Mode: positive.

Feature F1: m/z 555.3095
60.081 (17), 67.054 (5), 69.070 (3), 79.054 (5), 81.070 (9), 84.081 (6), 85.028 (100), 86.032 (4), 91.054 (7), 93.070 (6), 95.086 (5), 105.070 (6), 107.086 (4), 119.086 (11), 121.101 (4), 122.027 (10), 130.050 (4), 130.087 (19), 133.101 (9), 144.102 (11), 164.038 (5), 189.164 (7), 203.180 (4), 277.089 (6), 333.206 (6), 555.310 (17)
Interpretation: Formula candidates: C28H47N2O7S+ 0.67. Under C28H47N2O7S+: main product ions: 333.206 C20H29O4+, 277.089 C15H17O3S+, 189.164 C14H21+, 164.038 C5H10NO3S+, 144.102 C7H14NO2+, 133.101 C10H13+, 130.087 C6H12NO2+, 130.050 C5H8NO3+, 122.027 C3H8NO2S+, 119.086 C9H11+, 107.086 C8H11+, 105.070 C8H9+, 95.086 C7H11+, 93.070 C7H9+, 91.054 C7H7+, 85.028 C4H5O2+, 84.081 C5H10N+, 81.070 C6H9+, 79.054 C6H7+, 67.054 C5H7+, 60.081 C3H10N+. Observed at 4.2 min.

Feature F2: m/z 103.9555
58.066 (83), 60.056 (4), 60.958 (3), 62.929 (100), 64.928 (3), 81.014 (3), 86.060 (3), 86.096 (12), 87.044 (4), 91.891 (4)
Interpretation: No annotation. Observed at 4.3 min.

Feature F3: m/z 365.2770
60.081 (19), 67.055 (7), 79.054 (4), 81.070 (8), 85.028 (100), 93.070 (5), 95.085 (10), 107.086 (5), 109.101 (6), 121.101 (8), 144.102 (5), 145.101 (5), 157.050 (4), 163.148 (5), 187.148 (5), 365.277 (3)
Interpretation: [M+Na]+ of C19H38N2O3; probably Lauramidopropyl betaine, CCCCCCCCCCCC(=O)NCCC[N+](C)(C)CC(=O)[O-] or a near isomer. Observed at 4.3 min.
Fragment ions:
365.277: C19H38N2NaO3+ (precursor)
187.148: C14H19+
163.148: C12H19+
145.101: C11H13+
144.102: C7H14NO2+
121.101: C9H13+
109.101: C8H13+
107.086: C8H11+
95.085: C7H11+
93.070: C7H9+
85.028: C4H5O2+
81.070: C6H9+
67.055: C5H7+
60.081: C3H10N+
Chance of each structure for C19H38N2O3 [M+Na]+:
Lauramidopropyl betaine, CCCCCCCCCCCC(=O)NCCC[N+](C)(C)CC(=O)[O-] (0.70)
other (0.30)

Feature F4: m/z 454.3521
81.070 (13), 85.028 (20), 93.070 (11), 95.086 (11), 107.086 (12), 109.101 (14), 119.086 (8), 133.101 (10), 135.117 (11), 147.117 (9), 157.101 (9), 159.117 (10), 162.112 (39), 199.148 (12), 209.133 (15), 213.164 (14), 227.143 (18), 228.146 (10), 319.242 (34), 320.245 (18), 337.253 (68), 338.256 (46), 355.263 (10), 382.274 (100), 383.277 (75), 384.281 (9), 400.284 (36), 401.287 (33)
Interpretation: Ion formula C26H48NO5+; adduct and structure open. This scan alone may not settle the call. Observed at 4.3 min.

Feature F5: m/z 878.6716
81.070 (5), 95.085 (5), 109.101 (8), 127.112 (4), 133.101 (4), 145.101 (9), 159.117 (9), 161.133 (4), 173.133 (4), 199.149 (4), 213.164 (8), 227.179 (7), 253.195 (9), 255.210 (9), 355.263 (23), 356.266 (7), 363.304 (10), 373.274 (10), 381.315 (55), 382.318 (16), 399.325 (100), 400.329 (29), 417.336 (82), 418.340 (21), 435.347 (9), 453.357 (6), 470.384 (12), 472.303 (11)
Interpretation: Low-mass fragments fit 159.117 C12H15+, 145.101 C11H13+, 109.101 C8H13+, 95.085 C7H11+. Observed at 4.3 min.

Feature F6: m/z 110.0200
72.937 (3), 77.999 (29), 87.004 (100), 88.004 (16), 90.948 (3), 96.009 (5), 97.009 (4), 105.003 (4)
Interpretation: Probably not a sample metabolite as such: magnesium adduct ion, MgC2H4N3O+. Observed at 4.4 min.

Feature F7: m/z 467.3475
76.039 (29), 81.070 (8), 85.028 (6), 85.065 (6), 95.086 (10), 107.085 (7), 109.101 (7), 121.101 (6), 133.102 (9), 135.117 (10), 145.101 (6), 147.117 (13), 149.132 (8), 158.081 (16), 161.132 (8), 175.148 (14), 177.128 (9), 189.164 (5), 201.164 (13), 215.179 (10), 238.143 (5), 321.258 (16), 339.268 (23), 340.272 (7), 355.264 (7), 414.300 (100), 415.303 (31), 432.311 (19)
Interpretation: [M+NH4]+ of C26H43NO5; probably Glycoursodeoxycholic acid, CC(CCC(=O)NCC(=O)O)C1CCC2C3C(O)CC4CC(O)CCC4(C)C3CCC12C or a near isomer. Observed at 4.4 min.
Fragment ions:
432.311: C26H42NO4+ (H2O + NH3 lost)
414.300: C26H40NO3+ (2 H2O + NH3 lost)
355.264: C24H35O2+
339.268: C24H35O+
321.258: C24H33+
238.143: C13H20NO3+
215.179: C16H23+
201.164: C15H21+
189.164: C14H21+
177.128: C12H17O+
175.148: C13H19+
161.132: C12H17+
158.081: C7H12NO3+
149.132: C11H17+
147.117: C11H15+
145.101: C11H13+
135.117: C10H15+
133.102: C10H13+
121.101: C9H13+
109.101: C8H13+
107.085: C8H11+
95.086: C7H11+
85.065: C5H9O+
85.028: C4H5O2+
81.070: C6H9+
76.039: C2H6NO2+

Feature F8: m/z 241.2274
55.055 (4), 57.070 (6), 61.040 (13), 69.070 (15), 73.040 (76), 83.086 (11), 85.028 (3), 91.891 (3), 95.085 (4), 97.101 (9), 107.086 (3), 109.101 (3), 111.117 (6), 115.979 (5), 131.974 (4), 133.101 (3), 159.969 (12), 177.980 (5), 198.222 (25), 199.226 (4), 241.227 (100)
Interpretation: C14H29N2O+; most likely C14H28N2O as [M+H]+. No structure assigned. Observed at 4.4 min.
Fragment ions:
241.227: C14H29N2O+ (precursor)
198.222: C13H28N+ (HNCO lost)
111.117: C8H15+
109.101: C8H13+
97.101: C7H13+
95.085: C7H11+
83.086: C6H11+
73.040: C2H5N2O+
69.070: C5H9+
57.070: C4H9+
55.055: C4H7+
Chance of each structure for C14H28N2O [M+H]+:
5,5-dipentyl-1,3-diazinan-2-one, CCCCCC1(CCCCC)CNC(=O)NC1 (0.08)
4-undecylimidazolidin-2-one, CCCCCCCCCCCC1CNC(=O)N1 (0.08)
other (0.84)

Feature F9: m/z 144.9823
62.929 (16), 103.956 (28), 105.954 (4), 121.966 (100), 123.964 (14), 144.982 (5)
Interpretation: Reads as inorganic or metal-containing ion. Observed at 4.4 min.

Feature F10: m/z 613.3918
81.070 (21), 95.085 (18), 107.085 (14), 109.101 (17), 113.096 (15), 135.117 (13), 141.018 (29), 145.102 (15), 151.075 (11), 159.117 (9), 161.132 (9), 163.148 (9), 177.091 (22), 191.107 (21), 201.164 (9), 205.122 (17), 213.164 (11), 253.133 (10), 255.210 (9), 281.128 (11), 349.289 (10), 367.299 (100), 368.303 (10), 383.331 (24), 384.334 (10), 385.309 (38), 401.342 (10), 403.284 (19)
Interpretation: Low-mass fragments fit 163.148 C12H19+, 161.132 C12H17+, 159.117 C12H15+, 151.075 C9H11O2+, 145.102 C11H13+, 141.018 C6H5O4+, 135.117 C10H15+, 113.096 C7H13O+, 109.101 C8H13+, 107.085 C8H11+, 95.085 C7H11+, 81.070 C6H9+. Observed at 4.4 min.

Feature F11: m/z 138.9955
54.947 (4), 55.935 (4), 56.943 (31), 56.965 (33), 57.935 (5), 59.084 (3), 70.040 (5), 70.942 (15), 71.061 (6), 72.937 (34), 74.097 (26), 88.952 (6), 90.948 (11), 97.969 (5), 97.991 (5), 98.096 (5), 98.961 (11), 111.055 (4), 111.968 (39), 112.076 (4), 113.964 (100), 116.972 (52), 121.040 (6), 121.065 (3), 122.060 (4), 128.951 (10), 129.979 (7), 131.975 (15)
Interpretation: Reads as inorganic or metal-containing ion. Observed at 4.4 min.

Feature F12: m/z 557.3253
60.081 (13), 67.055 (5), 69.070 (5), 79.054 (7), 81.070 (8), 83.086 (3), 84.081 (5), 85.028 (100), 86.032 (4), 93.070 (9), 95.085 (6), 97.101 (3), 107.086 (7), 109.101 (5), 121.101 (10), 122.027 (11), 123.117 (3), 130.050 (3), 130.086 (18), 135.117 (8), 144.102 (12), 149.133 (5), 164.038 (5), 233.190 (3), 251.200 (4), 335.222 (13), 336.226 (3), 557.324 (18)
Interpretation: Low-mass fragments fit 144.102 C7H14NO2+, 135.117 C10H15+, 130.086 C6H12NO2+, 121.101 C9H13+, 109.101 C8H13+, 107.086 C8H11+, 95.085 C7H11+, 93.070 C7H9+, 85.028 C4H5O2+, 84.081 C5H10N+, 81.070 C6H9+, 79.054 C6H7+, 69.070 C5H9+, 60.081 C3H10N+. Possible markers: 85.028 (the acylcarnitine marker). Formula candidates: C28H49N2O7S+ 0.24. Observed at 4.4 min.

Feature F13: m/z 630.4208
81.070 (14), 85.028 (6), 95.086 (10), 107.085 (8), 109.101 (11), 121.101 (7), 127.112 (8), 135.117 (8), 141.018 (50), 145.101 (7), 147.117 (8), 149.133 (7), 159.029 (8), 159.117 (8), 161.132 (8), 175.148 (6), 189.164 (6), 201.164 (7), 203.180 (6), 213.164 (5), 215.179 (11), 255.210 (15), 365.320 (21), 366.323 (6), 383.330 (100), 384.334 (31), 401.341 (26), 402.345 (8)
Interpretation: C33H60NO10+; most likely C33H56O10 as [M+NH4]+. No structure assigned. Observed at 4.4 min.

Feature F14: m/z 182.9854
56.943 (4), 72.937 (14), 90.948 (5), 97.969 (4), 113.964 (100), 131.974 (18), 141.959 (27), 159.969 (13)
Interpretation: Reads as inorganic or metal-containing ion. Observed at 4.4 min.

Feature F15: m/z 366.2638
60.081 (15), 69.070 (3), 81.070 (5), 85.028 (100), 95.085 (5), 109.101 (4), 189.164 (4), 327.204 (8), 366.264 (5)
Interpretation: Tentatively the lipid CAR 14:3 (C21H35NO4, [M+H]+). Observed at 4.5 min.
Fragment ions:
366.264: C21H36NO4+ (precursor)
109.101: C8H13+
95.085: C7H11+
85.028: C4H5O2+
81.070: C6H9+
60.081: C3H10N+

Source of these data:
Sample origin: Homo sapiens
MS platform: Q Exactive
Preparation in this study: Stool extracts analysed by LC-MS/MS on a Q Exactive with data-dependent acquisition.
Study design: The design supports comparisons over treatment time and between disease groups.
Clinical group: Crohn's disease
Material: feces
Time: week 6
Project: Untargeted Metabolomics Samples UCSD
Accession: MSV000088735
